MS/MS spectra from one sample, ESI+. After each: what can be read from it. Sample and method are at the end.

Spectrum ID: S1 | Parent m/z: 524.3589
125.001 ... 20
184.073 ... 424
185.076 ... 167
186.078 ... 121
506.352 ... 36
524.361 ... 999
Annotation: Best ion formula, uncertain: C26H53NO7P+. What was isolated is the M+2 isotope of that ion. Confidence 0.82. Retention 1.6 min.

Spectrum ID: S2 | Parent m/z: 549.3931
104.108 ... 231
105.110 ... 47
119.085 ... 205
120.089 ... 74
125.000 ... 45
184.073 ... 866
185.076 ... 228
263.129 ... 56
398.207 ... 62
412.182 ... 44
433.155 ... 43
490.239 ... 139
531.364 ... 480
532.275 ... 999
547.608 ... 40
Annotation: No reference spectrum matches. Formula: undetermined. Fragments with one fitting formula: 119.085 C9H11+, 104.108 C5H14NO+. Possible markers: 104.108 (choline). Retention 2.0 min.

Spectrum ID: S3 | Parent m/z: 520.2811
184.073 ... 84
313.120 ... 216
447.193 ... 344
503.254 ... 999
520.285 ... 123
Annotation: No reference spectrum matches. Candidate ion formulas, none certain: C30H38N3O5+ 0.30; C25H43N3NaO5S+ 0.14. Neutral losses: NH3 to 503.254. Retention 2.1 min.

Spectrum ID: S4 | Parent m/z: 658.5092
89.061 ... 31
133.087 ... 66 = C6H13O3+
177.113 ... 44 = C8H17O4+
221.138 ... 14 = C10H21O5+
371.232 ... 14
415.254 ... 14 = C18H39O10+
459.280 ... 271 = C20H43O11+
475.303 ... 22
599.295 ... 31
641.479 ... 25
658.509 ... 999 = C33H72NO11+ precursor
Annotation: Ion C33H72NO11+, likely [M+NH4]+ of C33H68O11; structure open. Confidence 0.70. Retention 1.8 min.
Possible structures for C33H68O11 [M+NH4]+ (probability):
- CCCCCCCCCCCC(C)OCCOCCOCCOCCOCCOCCOCCOCCOCCOCCO, p=28%
- C13-Alcohol-10-ethoxylate, CCCCCCCCCCCCCOCCOCCOCCOCCOCCOCCOCCOCCOCCOCCO, p=10%
- none of these, p=62%

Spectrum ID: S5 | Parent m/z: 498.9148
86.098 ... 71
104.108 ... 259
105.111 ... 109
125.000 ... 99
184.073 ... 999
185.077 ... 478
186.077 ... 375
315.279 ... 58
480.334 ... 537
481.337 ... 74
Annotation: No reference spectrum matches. Formula: undetermined. Fragments with one fitting formula: 104.108 C5H14NO+, 86.098 C5H12N+. Possible markers: 104.108 (choline). Retention 1.7 min.

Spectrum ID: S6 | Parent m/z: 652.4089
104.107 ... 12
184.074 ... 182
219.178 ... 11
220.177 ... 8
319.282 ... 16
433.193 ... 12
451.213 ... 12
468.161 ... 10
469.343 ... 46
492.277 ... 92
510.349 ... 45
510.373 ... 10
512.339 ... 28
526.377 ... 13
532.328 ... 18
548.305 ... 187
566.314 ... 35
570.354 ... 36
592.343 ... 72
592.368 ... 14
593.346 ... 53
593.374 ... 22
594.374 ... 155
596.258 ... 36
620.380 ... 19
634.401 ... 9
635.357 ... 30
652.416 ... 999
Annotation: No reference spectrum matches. Candidate ion formulas, none certain: C41H54N3O4+ 0.13. Fragments with one fitting formula: 104.107 C5H14NO+. Retention 2.0 min.

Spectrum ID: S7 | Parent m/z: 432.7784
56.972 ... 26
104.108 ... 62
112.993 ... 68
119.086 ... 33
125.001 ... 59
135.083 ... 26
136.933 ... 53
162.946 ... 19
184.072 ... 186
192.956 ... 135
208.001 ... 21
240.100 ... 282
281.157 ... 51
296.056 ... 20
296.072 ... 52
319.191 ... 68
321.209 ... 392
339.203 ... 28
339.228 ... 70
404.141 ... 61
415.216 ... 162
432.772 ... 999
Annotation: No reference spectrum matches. Formula: undetermined. Fragments with one fitting formula: 119.086 C9H11+, 104.108 C5H14NO+. Possible markers: 104.108 (choline). Retention 1.8 min.

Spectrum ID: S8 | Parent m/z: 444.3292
89.064 ... 79
121.067 ... 113
133.087 ... 81
165.095 ... 36
177.110 ... 62
209.118 ... 41 = C12H17O3+
233.192 ... 114
271.151 ... 62
277.217 ... 101
315.179 ... 429 = C16H27O6+ from *c1ccc(OCCOCCOCCOCCOCCO)cc1
427.211 ... 295
427.304 ... 801 = C24H43O6+ loss of NH3
444.331 ... 999 = C24H46NO6+ precursor
Annotation: Likely CC(C)(C)CC(C)(C)c1ccc(OCCOCCOCCOCCOCCO)cc1 (C24H42O6, [M+NH4]+). Likely class: Benzene and substituted derivatives. This scan alone may not settle the call. Confidence 0.72. Retention 1.2 min.
Possible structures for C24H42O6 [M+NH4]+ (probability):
- CC(C)(C)CC(C)(C)c1ccc(OCCOCCOCCOCCOCCO)cc1, p=72%
- none of these, p=28%

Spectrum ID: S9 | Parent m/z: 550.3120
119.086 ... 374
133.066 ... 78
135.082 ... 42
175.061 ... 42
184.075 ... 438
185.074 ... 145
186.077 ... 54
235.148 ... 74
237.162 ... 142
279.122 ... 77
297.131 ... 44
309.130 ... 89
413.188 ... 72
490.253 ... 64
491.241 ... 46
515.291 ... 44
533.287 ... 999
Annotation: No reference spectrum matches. Formula: undetermined. Neutral losses: NH3 to 533.287. Fragments with one fitting formula: 119.086 C9H11+. Retention 1.8 min.

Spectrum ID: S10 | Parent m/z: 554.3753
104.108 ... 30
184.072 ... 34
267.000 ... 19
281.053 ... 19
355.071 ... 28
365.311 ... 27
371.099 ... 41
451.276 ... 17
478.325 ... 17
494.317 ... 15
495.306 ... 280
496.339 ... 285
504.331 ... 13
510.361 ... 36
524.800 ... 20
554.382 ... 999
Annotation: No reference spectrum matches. Formula: undetermined. Neutral losses: C3H9N to 495.306. Fragments with one fitting formula: 104.108 C5H14NO+. Retention 2.0 min.

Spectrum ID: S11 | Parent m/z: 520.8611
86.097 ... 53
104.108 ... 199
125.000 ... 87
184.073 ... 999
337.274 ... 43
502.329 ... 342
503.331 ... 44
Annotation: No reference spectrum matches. Formula: undetermined. Fragments with one fitting formula: 104.108 C5H14NO+, 86.097 C5H12N+. Possible markers: 104.108 (choline). Retention 1.3 min.

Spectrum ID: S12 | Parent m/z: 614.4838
89.061 ... 51 = C4H9O2+
133.086 ... 104 = C6H13O3+
177.112 ... 67 = C8H17O4+
221.138 ... 24 = C10H21O5+
371.228 ... 22 = C16H35O9+
415.255 ... 426 = C18H39O10+
597.456 ... 51 = C31H65O10+ loss of NH3
614.483 ... 999 = C31H68NO10+ precursor
Annotation: Ion C31H68NO10+, likely [M+NH4]+ of C31H64O10; structure open. Confidence 0.85. Retention 1.9 min.
Possible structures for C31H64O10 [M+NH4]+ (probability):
- CCCCCCCCCCCCCOCCOCCOCCOCCOCCOCCOCCOCCOCCO, p=5%
- CCCCCCCC(CCCCC)OCCOCCOCCOCCOCCOCCOCCOCCOCCO, p=5%
- CCCCCCCCCCCC(C)OCCOCCOCCOCCOCCOCCOCCOCCOCCO (in silico), p=3%
- none of these, p=87%

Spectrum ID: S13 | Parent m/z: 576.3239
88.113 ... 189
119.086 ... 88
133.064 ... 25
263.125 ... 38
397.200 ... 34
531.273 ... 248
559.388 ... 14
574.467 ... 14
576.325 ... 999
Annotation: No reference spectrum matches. Formula: undetermined. Fragments with one fitting formula: 119.086 C9H11+, 88.113 C5H14N+. Retention 2.2 min.

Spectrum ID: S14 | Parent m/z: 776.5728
89.060 ... 11 = C4H9O2+
133.086 ... 28 = C6H13O3+
177.112 ... 18 = C8H17O4+
184.074 ... 9
221.137 ... 7
265.165 ... 5 = C12H25O6+
547.333 ... 6 = C24H51O13+
591.358 ... 131 = C26H55O14+
716.275 ... 7
759.545 ... 17 = C38H79O14+ loss of NH3
776.573 ... 999 = C38H82NO14+ precursor
Annotation: Ion C38H82NO14+, likely [M+NH4]+ of C38H78O14; structure open. Likely class: Organooxygen compounds. Confidence 0.78. Retention 1.5 min.
Possible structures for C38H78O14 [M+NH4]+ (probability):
- CCCCCCCCCCCCOCCOCCOCCOCCOCCOCCOCCOCCOCCOCCOCCOCCOCCO, p=21%
- none of these, p=79%

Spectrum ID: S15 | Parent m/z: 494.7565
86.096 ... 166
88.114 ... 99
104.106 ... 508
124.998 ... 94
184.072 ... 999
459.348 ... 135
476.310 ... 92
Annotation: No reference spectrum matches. Formula: undetermined. Fragments with one fitting formula: 104.106 C5H14NO+, 86.096 C5H12N+. Possible markers: 104.106 (choline). Retention 1.7 min.

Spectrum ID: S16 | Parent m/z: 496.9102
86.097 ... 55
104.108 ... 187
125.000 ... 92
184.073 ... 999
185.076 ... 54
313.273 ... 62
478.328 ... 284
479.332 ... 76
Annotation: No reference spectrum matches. Formula: undetermined. Fragments with one fitting formula: 104.108 C5H14NO+, 86.097 C5H12N+. Possible markers: 104.108 (choline). Retention 1.6 min.

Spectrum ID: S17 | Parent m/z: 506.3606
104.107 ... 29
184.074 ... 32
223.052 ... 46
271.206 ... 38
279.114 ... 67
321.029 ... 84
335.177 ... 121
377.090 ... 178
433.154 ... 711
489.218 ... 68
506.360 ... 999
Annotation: Best ion formula, uncertain: C26H53NO6P+. Much of the strong signal is not assigned to this ion. Retention 2.0 min.

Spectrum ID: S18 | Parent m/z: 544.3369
104.108 ... 128 = C5H14NO+
146.982 ... 46 = C2H5NaO4P+
339.291 ... 75 = C21H39O3+
485.265 ... 968 = C23H43NaO7P+ loss of C3H9N
544.337 ... 999 = C26H52NNaO7P+ precursor
Annotation: Tentatively the lipid LPC 18:1 (C26H52NO7P, [M+Na]+). This ion alone may not settle the call. Confidence 0.50. Retention 1.8 min.

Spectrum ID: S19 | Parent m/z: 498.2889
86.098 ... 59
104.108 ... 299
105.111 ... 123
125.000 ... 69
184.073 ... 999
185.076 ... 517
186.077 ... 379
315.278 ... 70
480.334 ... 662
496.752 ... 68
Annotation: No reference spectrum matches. Formula: undetermined. Fragments with one fitting formula: 104.108 C5H14NO+, 86.098 C5H12N+. Possible markers: 104.108 (choline). Retention 1.6 min.

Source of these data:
Organism: Rattus norvegicus
Study design: Plasma metabolomics of high and low capacity running rats fed ad libitum or calorie restricted (40%) for one year. Animals were sampled fed or fasted. The aim is to link caloric restriction effects to intrinsic oxidative capacity.
Treatment: ad libitum feeding
Material: plasma
Feeding state: Fed
Genotype: low capacity runner
Time: 52 weeks of diet
Method: reversed phase LC-QTOF
Project: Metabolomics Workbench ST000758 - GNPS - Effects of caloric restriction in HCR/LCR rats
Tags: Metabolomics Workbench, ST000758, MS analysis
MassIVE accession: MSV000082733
